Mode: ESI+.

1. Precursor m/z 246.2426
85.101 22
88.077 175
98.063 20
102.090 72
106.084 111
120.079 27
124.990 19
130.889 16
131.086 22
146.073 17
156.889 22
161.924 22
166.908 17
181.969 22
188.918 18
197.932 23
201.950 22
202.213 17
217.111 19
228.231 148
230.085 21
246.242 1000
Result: C14H32NO2+; most likely C14H31NO2 as [M+H]+. No structure assigned. tR 216 s.

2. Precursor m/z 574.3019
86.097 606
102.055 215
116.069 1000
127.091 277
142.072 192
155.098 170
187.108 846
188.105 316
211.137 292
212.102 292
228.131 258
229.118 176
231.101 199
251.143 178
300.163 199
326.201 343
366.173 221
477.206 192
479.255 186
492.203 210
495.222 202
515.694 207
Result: Low-mass fragments fit 102.055 C4H8NO2+, 86.097 C5H12N+. Commonly read as 86.097 (leucine or isoleucine immonium), though other structures fit. tR 178 s.

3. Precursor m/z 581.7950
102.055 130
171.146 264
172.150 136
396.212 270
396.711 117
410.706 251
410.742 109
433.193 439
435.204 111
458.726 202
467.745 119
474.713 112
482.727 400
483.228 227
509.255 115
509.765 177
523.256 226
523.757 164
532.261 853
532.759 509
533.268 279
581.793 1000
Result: Low-mass fragments fit 102.055 C4H8NO2+. tR 185 s.

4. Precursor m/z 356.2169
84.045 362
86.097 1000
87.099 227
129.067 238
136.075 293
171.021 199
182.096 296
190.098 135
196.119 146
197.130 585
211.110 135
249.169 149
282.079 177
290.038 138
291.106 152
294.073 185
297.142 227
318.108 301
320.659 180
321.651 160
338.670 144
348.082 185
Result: Tentative composition C17H30N3O5+. This scan alone may not settle the call. Some main peaks are unassigned, so the spectrum may be mixed. tR 176 s.

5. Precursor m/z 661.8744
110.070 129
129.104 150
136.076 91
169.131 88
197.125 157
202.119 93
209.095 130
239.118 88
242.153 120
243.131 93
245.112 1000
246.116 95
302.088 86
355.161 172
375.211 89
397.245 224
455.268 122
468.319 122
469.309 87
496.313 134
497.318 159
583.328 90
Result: Low-mass fragments fit 136.076 C8H10NO+. tR 190 s.

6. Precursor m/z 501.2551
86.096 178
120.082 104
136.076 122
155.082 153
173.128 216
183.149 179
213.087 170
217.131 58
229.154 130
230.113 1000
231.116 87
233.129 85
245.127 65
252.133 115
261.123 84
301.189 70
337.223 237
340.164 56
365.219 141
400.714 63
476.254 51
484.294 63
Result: Low-mass fragments fit 136.076 C8H10NO+, 120.082 C8H10N+, 86.096 C5H12N+. Commonly read as 86.096 (leucine or isoleucine immonium), though other structures fit. tR 166 s.

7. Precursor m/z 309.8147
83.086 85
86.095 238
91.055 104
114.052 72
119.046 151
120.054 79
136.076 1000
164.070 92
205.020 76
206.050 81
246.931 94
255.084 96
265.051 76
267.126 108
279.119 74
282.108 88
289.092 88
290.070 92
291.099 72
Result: Low-mass fragments fit 91.055 C7H7+, 83.086 C6H11+. tR 187 s.

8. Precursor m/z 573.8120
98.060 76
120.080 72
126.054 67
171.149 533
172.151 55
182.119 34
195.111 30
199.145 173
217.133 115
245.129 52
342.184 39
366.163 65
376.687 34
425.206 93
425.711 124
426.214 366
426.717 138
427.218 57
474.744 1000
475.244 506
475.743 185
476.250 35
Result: Low-mass fragments fit 120.080 C8H10N+, 98.060 C5H8NO+. tR 184 s.

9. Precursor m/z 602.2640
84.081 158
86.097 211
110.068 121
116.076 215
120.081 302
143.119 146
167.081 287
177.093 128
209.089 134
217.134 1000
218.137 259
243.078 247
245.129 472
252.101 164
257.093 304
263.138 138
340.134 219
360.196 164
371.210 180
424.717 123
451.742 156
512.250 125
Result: C29H40N5O7S+; most likely C29H39N5O7S as [M+H]+. No structure assigned. This scan alone may not settle the call. tR 189 s.
Chance of each structure for C29H39N5O7S [M+H]+: CSCCC(NC(=O)C1CCC(=O)N1)C(=O)N1CCCC1C(=O)NC(Cc1ccccc1)C(=O)N1CCCC1C(=O)O (in silico) 0.18; not listed 0.82
Assigned peaks: 84.081 C5H10N+; 86.097 C5H12N+; 120.081 C8H10N+; 143.119 C7H15N2O+; 167.081 C8H11N2O2+; 217.134 C13H17N2O+; 243.078 C13H11N2O3+; 245.129 C14H17N2O2+; 257.093 C14H13N2O3+; 512.250 C26H34N5O6+ loss of C3H6OS

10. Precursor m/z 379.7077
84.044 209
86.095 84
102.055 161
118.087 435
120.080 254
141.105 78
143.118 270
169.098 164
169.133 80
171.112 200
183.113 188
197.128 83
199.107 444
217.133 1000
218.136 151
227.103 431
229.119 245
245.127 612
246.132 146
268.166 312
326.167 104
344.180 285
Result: Low-mass fragments fit 120.080 C8H10N+, 118.087 C5H12NO2+, 102.055 C4H8NO2+, 84.044 C4H6NO+. Commonly read as 120.080 (phenylalanine immonium), 84.044 (glutamate or glutamine fragment), though other structures fit. tR 164 s.

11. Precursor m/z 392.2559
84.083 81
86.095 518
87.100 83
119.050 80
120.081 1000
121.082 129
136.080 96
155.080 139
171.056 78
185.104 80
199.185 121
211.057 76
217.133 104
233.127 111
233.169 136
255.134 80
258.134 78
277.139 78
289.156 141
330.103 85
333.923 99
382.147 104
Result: Tentative composition C21H34N3O4+. tR 177 s.

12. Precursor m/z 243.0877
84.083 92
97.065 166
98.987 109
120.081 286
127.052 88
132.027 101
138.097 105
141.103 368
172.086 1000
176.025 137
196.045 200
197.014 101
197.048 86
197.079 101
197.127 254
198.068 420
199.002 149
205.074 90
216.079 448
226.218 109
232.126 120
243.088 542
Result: [M+H]+ of C12H10N4O2; best candidate, uncertain: lumichrome, Cc1cc2nc3[nH]c(=O)[nH]c(=O)c3nc2cc1C. tR 177 s.

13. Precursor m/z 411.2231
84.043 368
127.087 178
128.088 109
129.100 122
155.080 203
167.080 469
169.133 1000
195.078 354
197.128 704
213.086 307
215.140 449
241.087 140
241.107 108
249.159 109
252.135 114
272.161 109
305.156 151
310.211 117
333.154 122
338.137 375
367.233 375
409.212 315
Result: Tentative composition C19H31N4O6+. This scan alone may not settle the call. tR 175 s.
Assigned peaks: 127.087 C6H11N2O+; 169.133 C9H17N2O+; 195.078 C9H11N2O3+; 197.128 C10H17N2O2+; 213.086 C9H13N2O4+ loss of C10H18N2O2; 215.140 C10H19N2O3+ loss of C9H12N2O3; 241.107 C12H17O5+ loss of C7H14N4O; 249.159 C14H21N2O2+ loss of C5H10N2O4; 252.135 C12H18N3O3+ loss of C7H13NO3; 272.161 C12H22N3O4+ loss of C7H9NO2; 310.211 C16H28N3O3+ loss of C3H3NO3; 333.154 C16H21N4O4+ loss of C3H10O2; 367.233 C18H31N4O4+ loss of CO2

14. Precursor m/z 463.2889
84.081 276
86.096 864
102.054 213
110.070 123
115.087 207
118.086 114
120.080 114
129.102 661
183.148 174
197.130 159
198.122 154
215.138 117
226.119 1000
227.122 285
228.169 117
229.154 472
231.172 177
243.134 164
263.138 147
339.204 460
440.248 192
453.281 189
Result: Low-mass fragments fit 118.086 C5H12NO2+, 115.087 C5H11N2O+, 86.096 C5H12N+, 84.081 C5H10N+. Commonly read as 86.096 (leucine or isoleucine immonium), 84.081 (lysine or pipecolate immonium), though other structures fit. tR 156 s.

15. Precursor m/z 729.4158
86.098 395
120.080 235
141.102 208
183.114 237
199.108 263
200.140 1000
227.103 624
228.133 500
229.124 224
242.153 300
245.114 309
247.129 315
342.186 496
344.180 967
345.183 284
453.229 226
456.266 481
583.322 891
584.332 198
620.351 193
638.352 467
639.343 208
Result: Precursor loses C3H9NO2 to 638.352. Low-mass fragments fit 141.102 C7H13N2O+, 120.080 C8H10N+. Commonly read as 120.080 (phenylalanine immonium), though other structures fit. tR 218 s.

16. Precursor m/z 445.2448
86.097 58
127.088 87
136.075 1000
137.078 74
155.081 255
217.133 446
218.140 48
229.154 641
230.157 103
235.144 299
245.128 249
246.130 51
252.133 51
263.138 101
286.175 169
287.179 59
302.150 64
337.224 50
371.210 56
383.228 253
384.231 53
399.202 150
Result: Precursor loses C2H6O to 399.202. Low-mass fragments fit 86.097 C5H12N+. Tentative formulas, best first: C23H33N4O5+ (score 0.13, explains 84%). tR 186 s.

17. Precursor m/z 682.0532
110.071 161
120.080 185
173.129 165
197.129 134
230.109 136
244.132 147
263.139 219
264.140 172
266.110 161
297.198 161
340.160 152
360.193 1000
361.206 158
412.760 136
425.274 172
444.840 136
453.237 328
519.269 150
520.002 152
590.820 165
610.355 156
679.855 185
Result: Precursor loses C6H10O5 to 520.002. Low-mass fragments fit 120.080 C8H10N+, 110.071 C5H8N3+. Commonly read as 120.080 (phenylalanine immonium), 110.071 (histidine immonium), though other structures fit. tR 205 s.

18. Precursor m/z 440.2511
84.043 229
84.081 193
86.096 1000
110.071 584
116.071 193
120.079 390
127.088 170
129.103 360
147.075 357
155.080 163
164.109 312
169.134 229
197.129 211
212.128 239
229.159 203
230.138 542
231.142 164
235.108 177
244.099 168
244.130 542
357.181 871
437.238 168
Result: C20H34N5O6+; most likely C20H33N5O6 as [M+H]+. No structure assigned. This scan alone may not settle the call. tR 150 s.
Chance of each structure for C20H33N5O6 [M+H]+: CC(C)CC(NC(=O)C1CCCN1C(=O)CN)C(=O)NCC(=O)N1CCCC1C(=O)O 0.28; CCC(C)C(NC(=O)C1CCCN1C(=O)CN)C(=O)NCC(=O)N1CCCC1C(=O)O 0.11; not listed 0.61
Assigned peaks: 84.081 C5H10N+; 86.096 C5H12N+; 110.071 C5H8N3+; 116.071 C5H10NO2+; 129.103 C6H13N2O+; 155.080 C5H9N5O+•; 169.134 C9H17N2O+; 197.129 C10H17N2O2+; 212.128 C11H18NO3+; 229.159 C16H21O+; 230.138 C11H20NO4+; 235.108 C12H15N2O3+

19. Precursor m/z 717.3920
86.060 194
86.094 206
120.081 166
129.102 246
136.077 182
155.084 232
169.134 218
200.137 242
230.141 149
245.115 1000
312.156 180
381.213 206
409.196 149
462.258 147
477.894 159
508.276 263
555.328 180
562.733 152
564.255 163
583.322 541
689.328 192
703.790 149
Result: Low-mass fragments fit 120.081 C8H10N+, 86.060 C4H8NO+. Commonly read as 120.081 (phenylalanine immonium), though other structures fit. tR 214 s.

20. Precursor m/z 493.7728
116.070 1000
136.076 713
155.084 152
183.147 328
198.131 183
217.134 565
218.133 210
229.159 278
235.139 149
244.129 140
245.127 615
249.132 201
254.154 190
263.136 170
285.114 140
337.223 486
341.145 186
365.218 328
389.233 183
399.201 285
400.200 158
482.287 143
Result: Low-mass fragments fit 136.076 C8H10NO+, 116.070 C5H10NO2+. Commonly read as 136.076 (tyrosine immonium), though other structures fit. tR 188 s.

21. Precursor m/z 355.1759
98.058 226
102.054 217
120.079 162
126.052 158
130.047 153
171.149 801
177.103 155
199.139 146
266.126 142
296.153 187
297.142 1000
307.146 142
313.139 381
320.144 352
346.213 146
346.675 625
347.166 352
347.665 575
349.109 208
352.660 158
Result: Tentative composition C19H23N4O3+. This scan alone may not settle the call. Some main peaks are unassigned, so the spectrum may be mixed. tR 173 s.

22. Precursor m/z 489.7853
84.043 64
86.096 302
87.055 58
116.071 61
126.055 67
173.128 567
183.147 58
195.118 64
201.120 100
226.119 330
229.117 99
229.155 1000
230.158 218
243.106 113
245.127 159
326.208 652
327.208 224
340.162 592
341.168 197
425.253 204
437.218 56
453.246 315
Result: Low-mass fragments fit 116.071 C5H10NO2+, 87.055 C3H7N2O+, 86.096 C5H12N+. Commonly read as 86.096 (leucine or isoleucine immonium), though other structures fit. tR 167 s.

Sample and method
Acquired on: maXis
Sample: run type: medium control; time: 72 h anaerobic incubation; method: polar C18 reverse phase, positive ESI, maXis Q-ToF; strain: Bifidobacterium longum subsp. longum 1_6B; extract: methanol; medium: reinforced clostridial medium with bile salts
Title: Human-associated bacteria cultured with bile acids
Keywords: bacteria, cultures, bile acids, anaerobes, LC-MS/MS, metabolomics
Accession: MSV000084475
